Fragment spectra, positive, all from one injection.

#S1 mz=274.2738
strong (>30%): 274.2731 [C16H36NO2+ (precursor)]
medium (5-30%): 81.0701 [C6H9+ (C10H27NO2 lost)] 93.0701 [C7H9+ (C9H27NO2 lost)] 95.0858 [C7H11+ (C9H25NO2 lost)] 107.0858 [C8H11+ (C8H25NO2 lost)] 121.1013 [C9H13+ (C7H23NO2 lost)] 135.1166 [C10H15+ (C6H21NO2 lost)] 201.0459 219.0565 257.1083
Annotation: Ion formula C16H36NO2+; adduct and structure open. tR 6.7 min. CE 40.

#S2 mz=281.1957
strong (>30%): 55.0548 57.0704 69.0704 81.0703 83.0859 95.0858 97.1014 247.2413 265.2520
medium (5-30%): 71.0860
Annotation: Fragments with one fitting formula: 81.0703 C6H9+, 71.0860 C5H11+, 69.0704 C5H9+, 57.0704 C4H9+, 55.0548 C4H7+. The spectrum may be mixed. tR 6.8 min. CE 40.

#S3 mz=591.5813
strong (>30%): 69.0703 [C5H9+] 83.0859 [C6H11+] 282.2784 310.3093
medium (5-30%): 55.0548 [C4H7+] 57.0704 [C4H9+] 81.0703 [C6H9+] 95.0858 [C7H11+] 97.1014 [C7H13+] 311.3133
Annotation: Ion formula probably C38H75N2O2+. tR 6.7 min. CE 40.

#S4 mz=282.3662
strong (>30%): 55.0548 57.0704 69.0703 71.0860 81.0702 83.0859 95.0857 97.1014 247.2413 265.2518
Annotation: Fragments with one fitting formula: 81.0702 C6H9+, 71.0860 C5H11+, 69.0703 C5H9+, 57.0704 C4H9+, 55.0548 C4H7+. The spectrum may be mixed. tR 6.7 min. CE 40.

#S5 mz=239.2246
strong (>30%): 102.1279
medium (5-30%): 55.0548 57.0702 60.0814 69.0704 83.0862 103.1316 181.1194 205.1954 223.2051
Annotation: Fragments with one fitting formula: 102.1279 C6H16N+, 60.0814 C3H10N+. tR 6.7 min. CE 40.

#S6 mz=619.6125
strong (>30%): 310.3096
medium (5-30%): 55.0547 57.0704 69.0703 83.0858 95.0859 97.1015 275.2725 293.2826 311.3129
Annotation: Ion formula probably C40H79N2O2+. tR 6.7 min. CE 40.

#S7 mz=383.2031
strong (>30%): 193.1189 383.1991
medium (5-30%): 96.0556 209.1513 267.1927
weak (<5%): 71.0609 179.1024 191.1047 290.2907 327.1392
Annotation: Fragments with one fitting formula: 96.0556 C4H6N3+, 71.0609 C3H7N2+. tR 6.7 min. CE 40.

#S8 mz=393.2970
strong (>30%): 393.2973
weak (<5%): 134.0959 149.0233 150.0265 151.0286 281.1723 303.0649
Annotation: Ion formula C22H42NaO4+; adduct and structure open. tR 6.7 min. CE 40.

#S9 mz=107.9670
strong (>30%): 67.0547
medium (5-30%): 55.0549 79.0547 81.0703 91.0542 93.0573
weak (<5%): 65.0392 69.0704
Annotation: Unassigned. tR 6.7 min. CE 40.

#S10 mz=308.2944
strong (>30%): 55.0548 [C4H7+] 69.0703 [C5H9+] 81.0702 [C6H9+] 95.0856 [C7H11+] 177.0881 179.1037 193.1192 291.2674 308.2943 [C20H38NO+ (precursor)]
medium (5-30%): 83.0859 [C6H11+]
Annotation: Ion formula probably C20H38NO+. tR 6.6 min. CE 40.

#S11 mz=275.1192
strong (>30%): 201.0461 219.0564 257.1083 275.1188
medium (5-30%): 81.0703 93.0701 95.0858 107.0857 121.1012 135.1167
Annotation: Losses from the precursor: H2O to 257.1083, C4H8 to 219.0564. Fragments with one fitting formula: 135.1167 C10H15+, 121.1012 C9H13+, 107.0857 C8H11+, 95.0858 C7H11+, 93.0701 C7H9+, 81.0703 C6H9+. The spectrum may be mixed. tR 6.7 min. CE 40.

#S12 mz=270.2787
strong (>30%): 270.2781 [C17H36NO+ (precursor)]
medium (5-30%): 57.0704 [C4H9+] 88.0760 [C4H10NO+ (C13H26 lost)] 102.0914 [C5H12NO+ (C12H24 lost)]
weak (<5%): 69.0697 [C5H9+] 71.0859 [C5H11+ (C12H25NO lost)] 74.0604 [C3H8NO+ (C14H28 lost)] 116.1071 [C6H14NO+ (C11H22 lost)] 139.0725 185.1025
Annotation: Tentatively Heptadecanamide, CCCCCCCCCCCCCCCCC(N)=O or a related isomer (C17H35NO, [M+H]+). tR 6.6 min. CE 40.
Possible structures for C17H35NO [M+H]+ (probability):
  Heptadecanamide, CCCCCCCCCCCCCCCCC(N)=O: 0.57
  none of these: 0.43

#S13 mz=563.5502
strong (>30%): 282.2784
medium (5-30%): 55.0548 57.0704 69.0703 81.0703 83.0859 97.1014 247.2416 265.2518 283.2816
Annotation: Ion formula C36H71N2O2+; adduct and structure open. tR 6.6 min. CE 40.

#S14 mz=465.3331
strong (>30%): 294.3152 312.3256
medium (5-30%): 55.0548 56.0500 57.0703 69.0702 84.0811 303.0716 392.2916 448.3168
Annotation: Fragments with one fitting formula: 84.0811 C5H10N+, 69.0702 C5H9+, 57.0703 C4H9+, 56.0500 C3H6N+, 55.0548 C4H7+. Commonly read as 84.0811 (lysine or pipecolate immonium), though other structures fit. tR 6.6 min. CE 40.

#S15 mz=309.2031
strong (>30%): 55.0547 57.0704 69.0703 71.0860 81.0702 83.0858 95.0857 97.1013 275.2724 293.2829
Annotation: Fragments with one fitting formula: 97.1013 C7H13+, 95.0857 C7H11+, 83.0858 C6H11+, 81.0702 C6H9+, 71.0860 C5H11+, 69.0703 C5H9+, 57.0704 C4H9+, 55.0547 C4H7+. tR 6.7 min. CE 40.

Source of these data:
Sample origin: Homo sapiens
MS platform: Thermo Q Exactive HF-X Orbitrap
Method: positive ion mode
Material: gastric cancer cells
Genotype: ESRP1 knockdown (shRNA)
Strain: SNU-668 Erastin-resistant
This injection: treatment: Knockout; sample source: siESRP1_6
Data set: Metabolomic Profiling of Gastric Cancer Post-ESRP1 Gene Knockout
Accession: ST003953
